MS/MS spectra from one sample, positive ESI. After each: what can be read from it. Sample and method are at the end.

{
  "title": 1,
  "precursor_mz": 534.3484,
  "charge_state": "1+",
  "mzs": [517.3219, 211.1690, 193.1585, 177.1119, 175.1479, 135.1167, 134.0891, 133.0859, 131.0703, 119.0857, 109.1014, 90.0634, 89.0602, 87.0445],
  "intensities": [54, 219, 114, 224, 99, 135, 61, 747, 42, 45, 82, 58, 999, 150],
  "ann": ["C23H49O12+ (loss of NH3)", "C13H23O2+", "C13H21O+", "C8H17O4+", "C13H19+", "C10H15+", "", "", "C6H11O3+", "C9H11+", "C8H13+", "", "C4H9O2+", "C4H7O2+"]
}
C23H52NO12+; most likely C23H48O12 as [M+NH4]+. No structure assigned. Eluted at 153 s.
Candidates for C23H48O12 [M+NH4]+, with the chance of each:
  COCCOCCOCCOCCOCCOCCOCCOCCOCCOCCOCCO, p=13%
  CC(O)COCCOCCOCCOCCOCCOCCOCCOCCOCCOCCO, p=4%
  other, p=83%

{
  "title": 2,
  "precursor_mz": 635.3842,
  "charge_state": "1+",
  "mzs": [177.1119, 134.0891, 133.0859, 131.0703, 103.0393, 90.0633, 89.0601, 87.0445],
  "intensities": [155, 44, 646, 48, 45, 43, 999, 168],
  "ann": ["C8H17O4+", "", "", "C6H11O3+", "C4H7O3+", "", "C4H9O2+", "C4H7O2+"]
}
Likely HO-PEG14-OH, OCCOCCOCCOCCOCCOCCOCCOCCOCCOCCOCCOCCOCCOCCO (C28H58O15, [M+H]+). Eluted at 154 s.
Candidates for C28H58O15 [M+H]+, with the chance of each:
  HO-PEG14-OH, OCCOCCOCCOCCOCCOCCOCCOCCOCCOCCOCCOCCOCCOCCO, p=83%
  other, p=17%

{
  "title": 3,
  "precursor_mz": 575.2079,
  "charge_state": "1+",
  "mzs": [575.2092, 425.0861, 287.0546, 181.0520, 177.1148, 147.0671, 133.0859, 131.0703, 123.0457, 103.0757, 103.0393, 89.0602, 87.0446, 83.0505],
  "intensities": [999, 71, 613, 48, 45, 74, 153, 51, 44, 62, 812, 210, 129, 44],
  "ann": ["C27H36NaO12+ (precursor)", "", "C15H11O6+", "", "", "", "", "C6H11O3+", "", "C5H11O2+", "C4H7O3+", "C4H9O2+", "C4H7O2+", ""]
}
C27H36NaO12+; most likely C27H36O12 as [M+Na]+. No structure assigned. Eluted at 150 s.

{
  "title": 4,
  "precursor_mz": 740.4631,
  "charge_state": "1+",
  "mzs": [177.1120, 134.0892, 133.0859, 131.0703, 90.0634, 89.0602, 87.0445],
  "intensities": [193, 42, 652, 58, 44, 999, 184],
  "ann": ["C8H17O4+", "", "", "C6H11O3+", "", "C4H9O2+", "C4H7O2+"]
}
Likely HO-PEG16-OH, OCCOCCOCCOCCOCCOCCOCCOCCOCCOCCOCCOCCOCCOCCOCCOCCO (C32H66O17, [M+NH4]+). Class: Organooxygen compounds. Eluted at 161 s.
Candidates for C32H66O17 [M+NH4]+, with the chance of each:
  HO-PEG16-OH, OCCOCCOCCOCCOCCOCCOCCOCCOCCOCCOCCOCCOCCOCCOCCOCCO, p=84%
  other, p=16%

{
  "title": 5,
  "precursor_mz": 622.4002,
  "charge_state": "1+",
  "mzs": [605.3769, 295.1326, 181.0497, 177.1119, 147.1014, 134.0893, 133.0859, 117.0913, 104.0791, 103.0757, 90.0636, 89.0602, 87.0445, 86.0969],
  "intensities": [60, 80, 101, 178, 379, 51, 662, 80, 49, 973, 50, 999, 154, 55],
  "ann": ["C27H57O14+ (loss of NH3)", "C19H19O3+", "C9H9O4+", "C8H17O4+", "C7H15O3+", "", "", "C6H13O2+", "", "C5H11O2+", "", "C4H9O2+", "C4H7O2+", ""]
}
Tentatively COCCOCCOCCOCCOCCOCCOCCOCCOCCOCCOCCOCCOCCO (C27H56O14, [M+NH4]+). Eluted at 165 s.
Candidates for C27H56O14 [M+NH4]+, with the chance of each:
  COCCOCCOCCOCCOCCOCCOCCOCCOCCOCCOCCOCCOCCO, p=65%
  other, p=35%

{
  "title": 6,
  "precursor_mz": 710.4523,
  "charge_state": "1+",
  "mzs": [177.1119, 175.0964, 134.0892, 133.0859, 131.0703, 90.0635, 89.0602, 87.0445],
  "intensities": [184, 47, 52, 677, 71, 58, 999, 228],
  "ann": ["C8H17O4+", "C8H15O4+", "", "", "C6H11O3+", "", "C4H9O2+", "C4H7O2+"]
}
C31H68NO16+; most likely C31H64O16 as [M+NH4]+. No structure assigned. Class: Organooxygen compounds. Eluted at 167 s.
Candidates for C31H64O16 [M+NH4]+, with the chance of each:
  COCCOCCOCCOCCOCCOCCOCCOCCOCCOCCOCCOCCOCCOCCOCCO, p=15%
  OCCOCCOCCOCCOCCOCCOCCCOCCOCCOCCOCCOCCOCCOCCOCCO (in silico), p=3%
  CC(COCCOCCOCCOCCOCCOCCOCCO)OCCOCCOCCOCCOCCOCCOCCO (in silico), p=3%
  OCCOCCOCCOCCOCCOCCOCCOCCCOCCOCCOCCOCCOCCOCCOCCO (in silico), p=3%
  other, p=76%

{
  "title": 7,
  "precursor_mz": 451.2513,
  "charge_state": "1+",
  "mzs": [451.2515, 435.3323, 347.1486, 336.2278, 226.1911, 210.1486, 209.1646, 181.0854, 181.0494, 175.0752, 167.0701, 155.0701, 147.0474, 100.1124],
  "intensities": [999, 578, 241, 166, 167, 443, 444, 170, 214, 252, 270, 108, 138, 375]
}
Tentative composition C19H40NaO10+. This scan alone may not settle the call. Eluted at 148 s.

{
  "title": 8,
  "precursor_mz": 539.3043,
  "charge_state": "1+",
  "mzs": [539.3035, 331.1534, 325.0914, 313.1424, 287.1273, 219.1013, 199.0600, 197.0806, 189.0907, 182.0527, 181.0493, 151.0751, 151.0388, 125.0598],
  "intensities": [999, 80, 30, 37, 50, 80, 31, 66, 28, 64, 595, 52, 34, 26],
  "ann": ["C23H48NaO12+ (precursor)", "", "", "", "C17H19O4+", "C13H15O3+", "C9H11O5+", "C10H13O4+", "C12H13O2+", "", "C9H9O4+", "C9H11O2+", "C8H7O3+", "C7H9O2+"]
}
Tentatively COCCOCCOCCOCCOCCOCCOCCOCCOCCOCCOCCO (C23H48O12, [M+Na]+). This ion alone may not settle the call. Eluted at 153 s.

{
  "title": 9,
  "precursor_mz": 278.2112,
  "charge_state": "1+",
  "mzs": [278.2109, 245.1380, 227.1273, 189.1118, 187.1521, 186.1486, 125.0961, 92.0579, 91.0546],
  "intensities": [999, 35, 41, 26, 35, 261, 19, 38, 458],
  "ann": ["C17H28NO2+ (precursor)", "", "", "", "", "C10H20NO2+ (loss of C7H8)", "C8H13O+ (loss of C9H15NO)", "", "C7H7+ (loss of C10H21NO2)"]
}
C17H28NO2+; most likely C17H28NO2 as [M]+. No structure assigned. Eluted at 159 s.
Candidates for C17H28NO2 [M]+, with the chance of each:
  C[N+](C)(CCCCCCCC(=O)O)Cc1ccccc1 (in silico), p=24%
  other, p=76%

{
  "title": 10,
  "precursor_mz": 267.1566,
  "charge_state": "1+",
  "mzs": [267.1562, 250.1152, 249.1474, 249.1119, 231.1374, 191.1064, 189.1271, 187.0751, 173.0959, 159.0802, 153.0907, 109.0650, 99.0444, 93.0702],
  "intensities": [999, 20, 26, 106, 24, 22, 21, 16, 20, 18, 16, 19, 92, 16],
  "ann": ["C13H24NaO4+ (precursor)", "", "C13H22NaO3+ (loss of H2O)", "", "", "", "C13H17O+ (loss of H7NaO3)", "", "", "", "C9H13O2+ (loss of C4H11NaO2)", "C7H9O+ (loss of C6H15NaO3)", "C5H7O2+ (loss of C8H17NaO2)", "C7H9+ (loss of C6H15NaO4)"]
}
C13H24NaO4+; most likely C13H24O4 as [M+Na]+. No structure assigned. This ion alone may not settle the call. Eluted at 154 s.

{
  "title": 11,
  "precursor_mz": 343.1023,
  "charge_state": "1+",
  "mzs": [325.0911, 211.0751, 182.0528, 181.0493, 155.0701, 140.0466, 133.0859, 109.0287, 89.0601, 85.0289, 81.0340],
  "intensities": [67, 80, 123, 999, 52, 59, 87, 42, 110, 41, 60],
  "ann": ["C15H17O8+ (loss of H2O)", "C14H11O2+ (loss of CH8O7)", "", "C9H9O4+ (loss of C6H10O5)", "C8H11O3+ (loss of C7H8O6)", "", "", "C6H5O2+", "C4H9O2+", "C4H5O2+", "C5H5O+"]
}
[M+H-H2O]+ of C15H20O10; a weak lead is COc1cc(C(=O)OCC2OC(O)C(O)C(O)C2O)cc(OC)c1O or something close to it. Eluted at 148 s.
Candidates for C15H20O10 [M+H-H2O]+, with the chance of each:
  COc1cc(C(=O)OCC2OC(O)C(O)C(O)C2O)cc(OC)c1O, p=38%
  Benzoic acid + 1O, 2MeO, O-Hex, COc1cc(C(=O)OC2OC(CO)C(O)C(O)C2O)cc(OC)c1O, p=6%
  other, p=56%

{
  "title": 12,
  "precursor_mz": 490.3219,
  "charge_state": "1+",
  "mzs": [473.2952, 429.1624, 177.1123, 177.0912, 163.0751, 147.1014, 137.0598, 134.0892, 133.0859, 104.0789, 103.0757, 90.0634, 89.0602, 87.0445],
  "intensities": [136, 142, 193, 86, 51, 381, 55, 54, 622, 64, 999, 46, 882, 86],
  "ann": ["C21H45O11+ (loss of NH3)", "", "C8H17O4+", "C11H13O2+", "C10H11O2+", "C7H15O3+", "C8H9O2+", "", "", "", "C5H11O2+", "", "C4H9O2+", "C4H7O2+"]
}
Likely COCCOCCOCCOCCOCCOCCOCCOCCOCCOCCO (C21H44O11, [M+NH4]+). Eluted at 152 s.
Candidates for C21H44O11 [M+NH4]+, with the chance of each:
  COCCOCCOCCOCCOCCOCCOCCOCCOCCOCCO, p=74%
  other, p=26%

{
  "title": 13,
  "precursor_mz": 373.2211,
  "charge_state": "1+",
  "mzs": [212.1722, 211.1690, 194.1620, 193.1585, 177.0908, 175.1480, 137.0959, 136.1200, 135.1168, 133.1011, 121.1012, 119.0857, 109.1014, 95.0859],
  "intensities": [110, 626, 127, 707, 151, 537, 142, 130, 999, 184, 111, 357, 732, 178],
  "ann": ["", "C13H23O2+ (loss of C6H10O5)", "", "C13H21O+ (loss of C6H12O6)", "C11H13O2+ (loss of C8H20O5)", "C13H19+ (loss of C6H14O7)", "C9H13O+", "", "C10H15+", "", "C9H13+", "C9H11+", "C8H13+", "C7H11+"]
}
C19H33O7+; most likely C19H32O7 as [M+H]+. No structure assigned. Class: Fatty Acyls. Eluted at 165 s.
Candidates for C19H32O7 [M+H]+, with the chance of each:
  CC1=CC(=O)CC(C)(C)C1CCC(C)OC1OC(CO)C(O)C(O)C1O, p=12%
  other, p=88%

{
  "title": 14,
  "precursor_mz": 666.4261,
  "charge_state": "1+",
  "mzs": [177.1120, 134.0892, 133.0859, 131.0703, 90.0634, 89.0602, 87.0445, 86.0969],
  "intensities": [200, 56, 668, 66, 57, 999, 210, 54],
  "ann": ["C8H17O4+", "", "", "C6H11O3+", "", "C4H9O2+", "C4H7O2+", ""]
}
C29H64NO15+; most likely C29H60O15 as [M+NH4]+. No structure assigned. Eluted at 163 s.
Candidates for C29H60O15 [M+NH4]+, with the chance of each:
  COCCOCCOCCOCCOCCOCCOCCOCCOCCOCCOCCOCCOCCOCCO, p=16%
  OCCOCCOCCOCCOCCOCCOCCCOCCOCCOCCOCCOCCOCCOCCO (in silico), p=6%
  other, p=78%

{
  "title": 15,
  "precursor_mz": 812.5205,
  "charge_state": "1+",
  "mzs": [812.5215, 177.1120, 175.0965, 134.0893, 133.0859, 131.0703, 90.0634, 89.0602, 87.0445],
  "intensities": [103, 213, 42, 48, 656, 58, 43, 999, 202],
  "ann": ["C36H78NO18+ (precursor)", "C8H17O4+", "C8H15O4+", "", "", "C6H11O3+", "", "C4H9O2+", "C4H7O2+"]
}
C36H78NO18+; most likely C36H74O18 as [M+NH4]+. No structure assigned. Eluted at 165 s.
Candidates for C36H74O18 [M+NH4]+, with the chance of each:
  CCC(COCCOCCOCCOCCOCCO)(COCCOCCOCCOCCOCCO)COCCOCCOCCOCCOCCO, p=30%
  CCC(COCCOCCOCCOCCO)(COCCOCCOCCOCCO)COCCOCCOCCOCCOCCOCCOCCO (in silico), p=5%
  CCC(CO)(COCCOCCOCCOCCOCCOCCOCCO)COCCOCCOCCOCCOCCOCCOCCOCCO (in silico), p=4%
  other, p=61%

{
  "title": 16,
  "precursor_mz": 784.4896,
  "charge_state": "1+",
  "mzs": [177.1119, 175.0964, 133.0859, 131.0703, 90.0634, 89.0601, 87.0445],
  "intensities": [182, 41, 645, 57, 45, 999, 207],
  "ann": ["C8H17O4+", "C8H15O4+", "", "C6H11O3+", "", "C4H9O2+", "C4H7O2+"]
}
Likely HO-PEG17-OH, OCCOCCOCCOCCOCCOCCOCCOCCOCCOCCOCCOCCOCCOCCOCCOCCOCCO (C34H70O18, [M+NH4]+). Eluted at 164 s.
Candidates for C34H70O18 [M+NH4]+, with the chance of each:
  HO-PEG17-OH, OCCOCCOCCOCCOCCOCCOCCOCCOCCOCCOCCOCCOCCOCCOCCOCCOCCO, p=87%
  other, p=13%

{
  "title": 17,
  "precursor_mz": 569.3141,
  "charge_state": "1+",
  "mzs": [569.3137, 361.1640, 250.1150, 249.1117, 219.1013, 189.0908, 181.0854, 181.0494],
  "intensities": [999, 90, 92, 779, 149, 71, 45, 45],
  "ann": ["C24H50NaO13+ (precursor)", "", "", "C14H17O4+", "C13H15O3+", "C12H13O2+", "C10H13O3+", "C9H9O4+"]
}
Tentatively dodecaethylene glycol, OCCOCCOCCOCCOCCOCCOCCOCCOCCOCCOCCOCCO (C24H50O13, [M+Na]+). This ion alone may not settle the call. Eluted at 151 s.

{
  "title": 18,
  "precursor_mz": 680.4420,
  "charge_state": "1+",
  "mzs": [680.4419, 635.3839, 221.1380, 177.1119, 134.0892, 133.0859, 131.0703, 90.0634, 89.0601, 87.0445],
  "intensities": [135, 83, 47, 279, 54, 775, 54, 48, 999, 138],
  "ann": ["C30H66NO15+ (precursor)", "C28H59O15+ (loss of C2H7N)", "C10H21O5+", "C8H17O4+", "", "", "C6H11O3+", "", "C4H9O2+", "C4H7O2+"]
}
C30H66NO15+; most likely C30H62O15 as [M+NH4]+. No structure assigned. Eluted at 154 s.
Candidates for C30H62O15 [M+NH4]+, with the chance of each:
  CCOCCOCCOCCOCCOCCOCCOCCOCCOCCOCCOCCOCCOCCOCCO, p=43%
  OCCOCCOCCOCCOCCOCCOCCCCOCCOCCOCCOCCOCCOCCOCCO, p=17%
  other, p=40%

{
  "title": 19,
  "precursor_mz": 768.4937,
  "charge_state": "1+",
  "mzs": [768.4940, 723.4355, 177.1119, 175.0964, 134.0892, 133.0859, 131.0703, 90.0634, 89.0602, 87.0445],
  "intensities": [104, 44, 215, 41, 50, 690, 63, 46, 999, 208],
  "ann": ["C34H74NO17+ (precursor)", "C32H67O17+ (loss of C2H7N)", "C8H17O4+", "C8H15O4+", "", "", "C6H11O3+", "", "C4H9O2+", "C4H7O2+"]
}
C34H74NO17+; most likely C34H70O17 as [M+NH4]+. No structure assigned. Class: Organooxygen compounds. Eluted at 162 s.
Candidates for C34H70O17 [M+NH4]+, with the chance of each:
  CCC(CO)(COCCOCCOCCOCCOCCOCCOCCO)COCCOCCOCCOCCOCCOCCOCCO (in silico), p=7%
  CCC(COCCOCCOCCOCCO)(COCCOCCOCCOCCOCCO)COCCOCCOCCOCCOCCO (in silico), p=4%
  other, p=89%

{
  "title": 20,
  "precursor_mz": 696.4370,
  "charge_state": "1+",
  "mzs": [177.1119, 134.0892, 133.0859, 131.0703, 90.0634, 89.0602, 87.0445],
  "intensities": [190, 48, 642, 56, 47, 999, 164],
  "ann": ["C8H17O4+", "", "", "C6H11O3+", "", "C4H9O2+", "C4H7O2+"]
}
Likely HO-PEG15-OH, OCCOCCOCCOCCOCCOCCOCCOCCOCCOCCOCCOCCOCCOCCOCCO (C30H62O16, [M+NH4]+). Eluted at 157 s.
Candidates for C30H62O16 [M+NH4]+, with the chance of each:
  HO-PEG15-OH, OCCOCCOCCOCCOCCOCCOCCOCCOCCOCCOCCOCCOCCOCCOCCO, p=89%
  other, p=11%

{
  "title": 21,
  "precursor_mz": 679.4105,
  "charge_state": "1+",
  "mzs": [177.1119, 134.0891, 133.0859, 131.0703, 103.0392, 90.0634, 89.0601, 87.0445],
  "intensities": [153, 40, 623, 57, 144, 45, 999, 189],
  "ann": ["C8H17O4+", "", "", "C6H11O3+", "C4H7O3+", "", "C4H9O2+", "C4H7O2+"]
}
Likely HO-PEG15-OH, OCCOCCOCCOCCOCCOCCOCCOCCOCCOCCOCCOCCOCCOCCOCCO (C30H62O16, [M+H]+). Eluted at 159 s.
Candidates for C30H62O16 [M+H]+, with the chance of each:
  HO-PEG15-OH, OCCOCCOCCOCCOCCOCCOCCOCCOCCOCCOCCOCCOCCOCCOCCO, p=86%
  other, p=14%

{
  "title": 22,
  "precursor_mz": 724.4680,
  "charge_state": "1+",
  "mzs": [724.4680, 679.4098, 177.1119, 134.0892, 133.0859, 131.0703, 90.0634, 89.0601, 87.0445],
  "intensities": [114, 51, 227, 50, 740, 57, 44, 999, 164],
  "ann": ["C32H70NO16+ (precursor)", "C30H63O16+ (loss of C2H7N)", "C8H17O4+", "", "", "C6H11O3+", "", "C4H9O2+", "C4H7O2+"]
}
Tentative composition C32H70NO16+. Eluted at 158 s.
Candidates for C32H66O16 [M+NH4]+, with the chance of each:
  OCCOCCOCCOCCOCCOCCOCCOCCCCOCCOCCOCCOCCOCCOCCOCCO (in silico), p=11%
  CCOCCOCCOCCOCCOCCOCCOCCOCCOCCOCCOCCOCCOCCOCCOCCO, p=4%
  other, p=85%

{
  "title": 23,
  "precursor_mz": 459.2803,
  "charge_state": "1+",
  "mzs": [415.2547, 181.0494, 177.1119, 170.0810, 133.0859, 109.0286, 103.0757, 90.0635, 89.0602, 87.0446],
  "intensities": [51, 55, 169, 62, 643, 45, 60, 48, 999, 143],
  "ann": ["C18H39O10+ (loss of C2H4O)", "C9H9O4+", "C8H17O4+", "", "", "C6H5O2+", "C5H11O2+", "", "C4H9O2+", "C4H7O2+"]
}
Likely decaethylene glycol, OCCOCCOCCOCCOCCOCCOCCOCCOCCOCCO (C20H42O11, [M+H]+). Eluted at 156 s.
Candidates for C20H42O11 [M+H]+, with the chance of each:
  decaethylene glycol, OCCOCCOCCOCCOCCOCCOCCOCCOCCOCCO, p=87%
  other, p=13%

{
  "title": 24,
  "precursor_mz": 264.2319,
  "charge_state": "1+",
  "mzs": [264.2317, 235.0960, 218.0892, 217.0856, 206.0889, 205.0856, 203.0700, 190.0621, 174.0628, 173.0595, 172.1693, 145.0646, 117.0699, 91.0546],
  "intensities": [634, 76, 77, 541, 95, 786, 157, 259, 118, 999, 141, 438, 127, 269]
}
Ion formula C17H30NO+; adduct and structure open. This scan alone may not settle the call. Much of the strong signal is not assigned to this ion. Eluted at 161 s.

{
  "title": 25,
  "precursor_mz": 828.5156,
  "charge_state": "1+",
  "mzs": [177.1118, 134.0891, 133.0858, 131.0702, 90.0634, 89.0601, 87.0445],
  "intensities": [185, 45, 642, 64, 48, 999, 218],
  "ann": ["C8H17O4+", "", "", "C6H11O3+", "", "C4H9O2+", "C4H7O2+"]
}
Likely OCCOCCOCCOCCOCCOCCOCCOCCOCCOCCOCCOCCOCCOCCOCCOCCOCCOCCO (C36H74O19, [M+NH4]+). Class: Organooxygen compounds. Eluted at 168 s.
Candidates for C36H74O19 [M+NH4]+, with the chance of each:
  OCCOCCOCCOCCOCCOCCOCCOCCOCCOCCOCCOCCOCCOCCOCCOCCOCCOCCO, p=70%
  other, p=30%

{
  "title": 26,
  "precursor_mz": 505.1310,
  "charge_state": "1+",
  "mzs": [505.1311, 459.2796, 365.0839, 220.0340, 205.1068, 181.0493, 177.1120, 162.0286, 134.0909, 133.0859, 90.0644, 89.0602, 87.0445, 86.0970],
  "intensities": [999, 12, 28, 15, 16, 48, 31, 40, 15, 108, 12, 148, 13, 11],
  "ann": ["C22H26NaO12+ (precursor)", "", "C15H18NaO9+ (loss of C7H8O3)", "C9H9NaO5+•", "C9H17O5+", "C9H9O4+", "C8H17O4+", "C7H7NaO3+•", "", "", "", "C4H9O2+", "C4H7O2+", ""]
}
[M+Na]+ of C22H26O12; a weak lead is COc1cc(OC2OC(COC(=O)c3cc(OC)c(O)c(OC)c3)C(O)C(O)C2O)ccc1O or something close to it. Eluted at 152 s.
Candidates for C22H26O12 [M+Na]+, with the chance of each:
  4-Hydroxy-2-methoxyphenol 1-O-(6-O-syringoyl)glucoside, COc1cc(O)ccc1OC1OC(COC(=O)c2cc(OC)c(O)c(OC)c2)C(O)C(O)C1O, p=10%
  COc1cc(OC2OC(COC(=O)c3cc(OC)c(O)c(OC)c3)C(O)C(O)C2O)ccc1O, p=7%
  other, p=83%

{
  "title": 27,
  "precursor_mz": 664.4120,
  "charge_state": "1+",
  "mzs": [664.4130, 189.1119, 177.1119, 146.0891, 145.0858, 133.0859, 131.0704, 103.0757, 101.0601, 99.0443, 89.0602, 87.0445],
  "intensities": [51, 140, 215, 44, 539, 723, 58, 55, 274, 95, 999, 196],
  "ann": ["C29H62NO15+ (precursor)", "C9H17O4+", "C8H17O4+", "", "C7H13O3+", "", "C6H11O3+", "C5H11O2+", "C5H9O2+", "C5H7O2+", "C4H9O2+", "C4H7O2+"]
}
C29H62NO15+; most likely C29H58O15 as [M+NH4]+. No structure assigned. Eluted at 165 s.
Candidates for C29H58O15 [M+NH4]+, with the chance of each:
  CCOC(=O)CCOCCOCCOCCOCCOCCOCCOCCOCCOCCOCCOCCOCCO, p=48%
  OCCOCCOCCOCCOCCOCCOCCOCCOCCOCCOCCOCCOCCOCC1CO1, p=6%
  CC1(C)OCC(COCOCCOCCOCCOCCOCCOCCOCCOCCOCCOCCOCCO)O1, p=4%
  other, p=42%

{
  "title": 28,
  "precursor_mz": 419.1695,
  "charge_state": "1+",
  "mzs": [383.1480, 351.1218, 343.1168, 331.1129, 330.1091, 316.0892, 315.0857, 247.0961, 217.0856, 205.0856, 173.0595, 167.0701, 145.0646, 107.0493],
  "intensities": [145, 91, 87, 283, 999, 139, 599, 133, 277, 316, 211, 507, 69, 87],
  "ann": ["C22H23O6+ (loss of 2 H2O)", "C21H19O5+ (loss of CH8O3)", "C19H19O6+ (loss of C3H8O2)", "", "C18H18O6+•", "", "C17H15O6+ (loss of C5H12O2)", "C14H15O4+ (loss of C8H12O4)", "C13H13O3+", "C12H13O3+", "C11H9O2+", "C9H11O3+", "C10H9O+", "C7H7O+"]
}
Likely syringaresinol, COc1cc(C2OCC3C(c4cc(OC)c(O)c(OC)c4)OCC23)cc(OC)c1O or a close isomer (C22H26O8, [M+H]+). Eluted at 162 s.
Candidates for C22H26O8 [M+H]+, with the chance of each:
  syringaresinol, COc1cc(C2OCC3C(c4cc(OC)c(O)c(OC)c4)OCC23)cc(OC)c1O, p=44%
  other, p=56%

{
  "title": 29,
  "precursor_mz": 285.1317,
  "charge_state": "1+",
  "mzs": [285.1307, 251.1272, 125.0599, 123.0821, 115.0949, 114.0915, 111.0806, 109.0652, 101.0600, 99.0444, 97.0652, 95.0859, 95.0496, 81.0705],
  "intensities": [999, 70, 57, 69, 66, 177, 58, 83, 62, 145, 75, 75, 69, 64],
  "ann": ["C12H22NaO6+ (precursor)", "", "C7H9O2+ (loss of C5H13NaO4)", "", "", "", "C7H11O+ (loss of C5H11NaO5)", "C7H9O+ (loss of C5H13NaO5)", "C5H9O2+ (loss of C7H13NaO4)", "C5H7O2+ (loss of C7H15NaO4)", "C6H9O+ (loss of C6H13NaO5)", "C7H11+ (loss of C5H11NaO6)", "C6H7O+ (loss of C6H15NaO5)", "C6H9+"]
}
Tentative composition C12H22NaO6+. This scan alone may not settle the call. Eluted at 156 s.

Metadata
Listed for the study as a whole: Homo sapiens, environmental samples
Instrument: Orbitrap (Q-Exactive)
Study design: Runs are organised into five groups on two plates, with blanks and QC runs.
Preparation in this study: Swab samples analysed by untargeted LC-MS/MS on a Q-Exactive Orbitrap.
Material: swab
